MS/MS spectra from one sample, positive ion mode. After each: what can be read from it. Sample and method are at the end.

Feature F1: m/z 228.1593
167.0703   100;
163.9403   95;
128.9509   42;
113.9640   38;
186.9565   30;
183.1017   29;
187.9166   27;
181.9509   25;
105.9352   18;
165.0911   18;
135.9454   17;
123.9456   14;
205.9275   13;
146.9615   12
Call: C12H22NO3+; most likely C12H18O3 as [M+NH4]+. No structure assigned. Some main peaks are unassigned, so the spectrum may be mixed. RT = 107 s

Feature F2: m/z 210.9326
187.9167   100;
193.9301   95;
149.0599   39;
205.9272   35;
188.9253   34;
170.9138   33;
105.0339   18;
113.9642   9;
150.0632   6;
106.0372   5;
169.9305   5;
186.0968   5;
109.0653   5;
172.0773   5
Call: Likely inorganic or metal-containing ion. (p = 0.80). RT = 101 s

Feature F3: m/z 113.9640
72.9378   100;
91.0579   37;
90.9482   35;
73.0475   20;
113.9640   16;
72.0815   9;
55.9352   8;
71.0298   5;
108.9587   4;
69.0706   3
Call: Likely iron adduct ion: FeC2H4NO+. (p = 0.97). RT = 118 s

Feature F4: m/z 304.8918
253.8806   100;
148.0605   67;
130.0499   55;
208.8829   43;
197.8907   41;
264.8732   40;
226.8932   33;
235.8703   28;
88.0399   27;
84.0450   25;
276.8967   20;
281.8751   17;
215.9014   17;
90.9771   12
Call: Likely inorganic or metal-containing ion. (p = 0.80). RT = 96 s

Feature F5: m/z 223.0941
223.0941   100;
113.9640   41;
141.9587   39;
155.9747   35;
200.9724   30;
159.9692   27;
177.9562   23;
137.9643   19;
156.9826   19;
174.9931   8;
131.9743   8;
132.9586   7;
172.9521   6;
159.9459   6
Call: Composition C10H16NaO4+; not identified further. This ion alone may not settle the call. Some main peaks are unassigned, so the spectrum may be mixed. RT = 108 s

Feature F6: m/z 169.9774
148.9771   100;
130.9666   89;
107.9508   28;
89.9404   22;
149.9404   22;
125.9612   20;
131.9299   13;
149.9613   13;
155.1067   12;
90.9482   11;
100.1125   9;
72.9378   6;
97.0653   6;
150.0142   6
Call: Likely inorganic or metal-containing ion. (p = 0.80). RT = 94 s

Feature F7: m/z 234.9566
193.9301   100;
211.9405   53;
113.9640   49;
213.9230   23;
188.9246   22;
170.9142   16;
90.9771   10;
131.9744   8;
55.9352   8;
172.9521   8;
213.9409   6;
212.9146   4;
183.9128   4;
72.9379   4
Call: Likely inorganic or metal-containing ion. (p = 0.80). RT = 103 s

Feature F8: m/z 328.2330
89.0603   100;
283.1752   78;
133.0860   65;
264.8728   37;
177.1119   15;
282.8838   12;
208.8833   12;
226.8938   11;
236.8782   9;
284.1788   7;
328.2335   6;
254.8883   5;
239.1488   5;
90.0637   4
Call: Best ion formula, uncertain: C14H34NO7+. Class: Organooxygen compounds. (p = 0.71). RT = 116 s.
Annotated peaks: 89.0603 C4H9O2+ | 133.0860 C6H13O3+ | 177.1119 C8H17O4+ | 239.1488 C10H23O6+ loss of C4H11NO | 283.1752 C12H27O7+ loss of C2H7N | 328.2335 C14H34NO7+ (precursor)
Structure candidates for C14H30O7 [M+NH4]+, most likely first: CCOCCOCCOCCOCCOCCOCCO: 28% | CCC(O)COCCOCCOCCOCCOCCO: 7% | none of these: 65%

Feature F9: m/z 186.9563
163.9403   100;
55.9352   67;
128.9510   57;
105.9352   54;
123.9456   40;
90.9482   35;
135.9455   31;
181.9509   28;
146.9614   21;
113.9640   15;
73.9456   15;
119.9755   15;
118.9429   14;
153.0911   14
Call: Likely inorganic or metal-containing ion. (p = 0.80). RT = 122 s

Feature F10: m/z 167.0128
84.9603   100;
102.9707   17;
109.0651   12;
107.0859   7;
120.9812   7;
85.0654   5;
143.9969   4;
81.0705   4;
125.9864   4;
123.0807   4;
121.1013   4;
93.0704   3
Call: Likely calcium adduct ion: CaC5H7N2O2+. (p = 0.54). RT = 102 s

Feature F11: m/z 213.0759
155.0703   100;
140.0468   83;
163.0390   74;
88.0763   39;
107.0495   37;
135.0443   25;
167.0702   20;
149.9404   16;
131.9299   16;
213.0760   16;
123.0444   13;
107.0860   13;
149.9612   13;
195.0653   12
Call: [M+H]+ of C10H12O5; best candidate, uncertain: Danielone, COc1cc(C(=O)CO)cc(OC)c1O. (p = 0.51). RT = 124 s.
Annotated peaks: 107.0495 C7H7O+ | 107.0860 C8H11+ | 123.0444 C7H7O2+ loss of C3H6O3 | 135.0443 C8H7O2+ loss of C2H6O3 | 140.0468 C7H8O3+• | 155.0703 C8H11O3+ loss of C2H2O2 | 163.0390 C9H7O3+ loss of CH6O2 | 167.0702 C9H11O3+ loss of CH2O2 | 195.0653 C10H11O4+ loss of H2O | 213.0760 C10H13O5+ (precursor)
Structure candidates for C10H12O5 [M+H]+, most likely first: Danielone, COc1cc(C(=O)CO)cc(OC)c1O: 51% | 2-hydroxy-1-(3-hydroxy-2,4-dimethoxyphenyl)ethanone, COc1ccc(C(=O)CO)c(OC)c1O: 3% | none of these: 46%

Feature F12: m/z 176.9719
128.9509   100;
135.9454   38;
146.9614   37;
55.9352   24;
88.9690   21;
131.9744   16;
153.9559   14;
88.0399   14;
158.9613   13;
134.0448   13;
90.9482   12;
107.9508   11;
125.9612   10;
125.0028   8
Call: Likely inorganic or metal-containing ion. (p = 0.80). RT = 108 s

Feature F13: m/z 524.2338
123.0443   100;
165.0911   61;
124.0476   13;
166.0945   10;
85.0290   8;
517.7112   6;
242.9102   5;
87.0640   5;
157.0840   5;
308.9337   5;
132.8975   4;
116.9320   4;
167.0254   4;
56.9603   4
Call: Best ion formula, uncertain: C22H38NO13+. (p = 0.73). RT = 111 s.
Annotated peaks: 85.0290 C4H5O2+ | 123.0443 C7H7O2+ | 165.0911 C10H13O2+
Structure candidates for C22H34O13 [M+NH4]+, most likely first: CC(CCc1ccc(O)cc1O)OC1OC(CO)C(OC2OC(CO)C(O)C(O)C2O)C(O)C1O: 25% | COc1ccc(CCOC2OC(COC3OC(CO)C(O)C(O)C3O)C(O)C(O)C2O)cc1OC: 6% | none of these: 69%

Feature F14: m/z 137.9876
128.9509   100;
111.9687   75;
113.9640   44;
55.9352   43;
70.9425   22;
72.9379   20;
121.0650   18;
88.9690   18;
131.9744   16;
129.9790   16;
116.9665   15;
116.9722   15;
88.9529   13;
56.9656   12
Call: Likely inorganic or metal-containing ion. (p = 0.80). RT = 116 s

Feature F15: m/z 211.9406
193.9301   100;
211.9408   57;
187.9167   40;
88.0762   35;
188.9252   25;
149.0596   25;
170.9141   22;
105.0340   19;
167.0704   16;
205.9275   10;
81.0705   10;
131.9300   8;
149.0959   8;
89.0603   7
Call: Likely inorganic or metal-containing ion. (p = 0.80). RT = 112 s

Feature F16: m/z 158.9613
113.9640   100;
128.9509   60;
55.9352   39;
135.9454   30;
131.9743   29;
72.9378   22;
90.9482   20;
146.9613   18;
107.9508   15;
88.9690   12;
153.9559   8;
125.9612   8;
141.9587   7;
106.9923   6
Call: Likely inorganic or metal-containing ion. (p = 0.80). RT = 110 s

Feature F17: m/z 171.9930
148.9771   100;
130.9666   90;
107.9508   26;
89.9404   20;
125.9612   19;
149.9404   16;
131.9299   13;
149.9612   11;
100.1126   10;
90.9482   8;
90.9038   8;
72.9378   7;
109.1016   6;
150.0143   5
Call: Likely inorganic or metal-containing ion. (p = 0.80). RT = 105 s

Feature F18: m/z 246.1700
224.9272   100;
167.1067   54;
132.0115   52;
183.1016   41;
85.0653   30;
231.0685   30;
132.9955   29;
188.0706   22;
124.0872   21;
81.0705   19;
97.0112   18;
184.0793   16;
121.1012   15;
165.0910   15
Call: Best ion formula, uncertain: C12H24NO4+. RT = 96 s

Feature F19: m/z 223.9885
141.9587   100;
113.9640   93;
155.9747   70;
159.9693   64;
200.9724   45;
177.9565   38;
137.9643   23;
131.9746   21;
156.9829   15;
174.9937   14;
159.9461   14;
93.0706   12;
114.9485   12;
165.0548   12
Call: Likely inorganic or metal-containing ion. (p = 0.80). RT = 118 s

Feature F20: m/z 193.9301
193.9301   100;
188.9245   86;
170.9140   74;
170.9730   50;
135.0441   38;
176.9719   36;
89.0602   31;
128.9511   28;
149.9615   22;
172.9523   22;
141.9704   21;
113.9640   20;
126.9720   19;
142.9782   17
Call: Likely inorganic or metal-containing ion. (p = 0.80). RT = 109 s

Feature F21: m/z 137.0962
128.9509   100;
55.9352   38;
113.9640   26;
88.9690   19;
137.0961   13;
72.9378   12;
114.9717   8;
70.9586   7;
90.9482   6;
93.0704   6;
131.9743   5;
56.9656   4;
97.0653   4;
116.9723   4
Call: C9H13O+; most likely C9H12O as [M+H]+. No structure assigned. Some main peaks are unassigned, so the spectrum may be mixed. RT = 109 s

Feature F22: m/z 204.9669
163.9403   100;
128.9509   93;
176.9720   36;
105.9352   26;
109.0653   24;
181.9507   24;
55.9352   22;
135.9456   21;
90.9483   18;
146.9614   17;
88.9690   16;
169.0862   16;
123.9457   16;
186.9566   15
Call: Likely inorganic or metal-containing ion. (p = 0.80). RT = 95 s

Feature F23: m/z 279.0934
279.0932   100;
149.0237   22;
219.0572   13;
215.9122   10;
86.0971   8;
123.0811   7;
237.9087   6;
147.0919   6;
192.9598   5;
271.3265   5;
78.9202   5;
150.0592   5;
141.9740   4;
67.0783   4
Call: Fragments with one fitting formula: 147.0919 C9H11N2+, 86.0971 C5H12N+. Often a marker: 86.0971 (leucine or isoleucine immonium); isomers are possible. Formula: undetermined. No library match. RT = 120 s

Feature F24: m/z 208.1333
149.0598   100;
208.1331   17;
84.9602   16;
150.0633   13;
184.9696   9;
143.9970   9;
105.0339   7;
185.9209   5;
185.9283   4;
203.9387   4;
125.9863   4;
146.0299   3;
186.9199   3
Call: [M]+ of C12H18NO2, probably Benzoylcholine, C[N+](C)(C)CCOC(=O)c1ccccc1. (p = 0.80). RT = 100 s.
Annotated peaks: 105.0339 C7H5O+ benzoyl | 149.0598 C9H9O2+ loss of C3H9N | 208.1331 C12H18NO2+ (precursor)
Structure candidates for C12H18NO2 [M]+, most likely first: Benzoylcholine, C[N+](C)(C)CCOC(=O)c1ccccc1: 80% | none of these: 20%

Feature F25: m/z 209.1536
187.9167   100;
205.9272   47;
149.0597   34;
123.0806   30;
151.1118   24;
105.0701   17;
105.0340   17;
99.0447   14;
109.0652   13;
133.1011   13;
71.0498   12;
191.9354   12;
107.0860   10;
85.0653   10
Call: C13H21O2+; most likely C13H20O2 as [M+H]+. No structure assigned. Some main peaks are unassigned, so the spectrum may be mixed. RT = 117 s

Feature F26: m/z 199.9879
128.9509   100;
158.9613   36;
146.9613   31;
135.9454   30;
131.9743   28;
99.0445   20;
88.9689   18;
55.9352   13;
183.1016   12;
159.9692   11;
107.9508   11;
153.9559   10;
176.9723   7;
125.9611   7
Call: Likely inorganic or metal-containing ion. (p = 0.80). RT = 97 s

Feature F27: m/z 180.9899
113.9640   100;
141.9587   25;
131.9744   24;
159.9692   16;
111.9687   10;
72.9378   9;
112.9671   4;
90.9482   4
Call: Likely inorganic or metal-containing ion. (p = 0.80). RT = 114 s

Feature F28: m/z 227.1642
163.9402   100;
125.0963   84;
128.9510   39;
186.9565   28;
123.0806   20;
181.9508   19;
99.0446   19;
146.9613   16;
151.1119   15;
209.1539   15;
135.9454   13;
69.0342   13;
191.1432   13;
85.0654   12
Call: C13H23O3+; most likely C13H22O3 as [M+H]+. No structure assigned. Some main peaks are unassigned, so the spectrum may be mixed. RT = 117 s

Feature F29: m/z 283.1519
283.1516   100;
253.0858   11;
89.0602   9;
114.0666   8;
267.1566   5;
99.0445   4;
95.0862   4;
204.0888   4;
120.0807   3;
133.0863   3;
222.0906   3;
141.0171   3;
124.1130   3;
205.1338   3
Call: Fragments with one fitting formula: 133.0863 C6H13O3+, 120.0807 C8H10N+, 114.0666 C4H8N3O+, 99.0445 C5H7O2+, 95.0862 C7H11+, 89.0602 C4H9O2+. Often a marker: 133.0863 (polyethylene glycol unit), 120.0807 (phenylalanine immonium), 89.0602 (polyethylene glycol unit); isomers are possible. Formula: undetermined. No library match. RT = 124 s

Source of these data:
Organism or sample type: Homo sapiens
Mass spectrometer: Q Exactive
Study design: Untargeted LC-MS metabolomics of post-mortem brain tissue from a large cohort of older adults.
This injection: material: brain tissue
Study: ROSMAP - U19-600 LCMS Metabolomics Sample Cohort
Tags: brain
